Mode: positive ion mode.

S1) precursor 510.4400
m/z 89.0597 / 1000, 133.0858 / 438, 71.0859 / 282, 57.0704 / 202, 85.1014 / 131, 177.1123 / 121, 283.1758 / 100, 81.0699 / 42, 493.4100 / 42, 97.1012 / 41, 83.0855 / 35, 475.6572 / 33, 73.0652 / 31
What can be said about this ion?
Small ions: 133.0858 C6H13O3+, 89.0597 C4H9O2+, 85.1014 C6H13+, 71.0859 C5H11+, 57.0704 C4H9+. Often a marker: 133.0858 (polyethylene glycol unit), 89.0597 (polyethylene glycol unit); isomers are possible. Retention time: 8.3 min.

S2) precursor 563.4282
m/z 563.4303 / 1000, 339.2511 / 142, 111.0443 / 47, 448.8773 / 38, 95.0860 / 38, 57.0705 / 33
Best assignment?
Ion formula probably C32H60NaO6+. Confidence 0.64. Retention time: 8.3 min.
Annotated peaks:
57.0705 C4H9+
95.0860 C7H11+
111.0443 C6H7O2+
339.2511 C18H36NaO4+
563.4303 C32H60NaO6+ precursor

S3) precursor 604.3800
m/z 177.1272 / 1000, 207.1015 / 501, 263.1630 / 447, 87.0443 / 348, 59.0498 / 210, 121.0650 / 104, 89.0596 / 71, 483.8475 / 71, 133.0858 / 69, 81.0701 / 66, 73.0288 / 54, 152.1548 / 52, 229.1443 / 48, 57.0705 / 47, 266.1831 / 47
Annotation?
Small ions: 133.0858 C6H13O3+, 121.0650 C8H9O+, 89.0596 C4H9O2+, 87.0443 C4H7O2+, 81.0701 C6H9+, 73.0288 C3H5O2+, 59.0498 C3H7O+. Retention time: 8.3 min.

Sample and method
Organism or sample type: Mus musculus
Instrument: Q Exactive
Run details: health: healthy; strain: C57BL/6N; material: serum; extract: methanol-water (4:1); method: C18 reverse phase, positive mode, Q Exactive; treatment: control (no sleep deprivation)
Study: ONR Primary - plasma
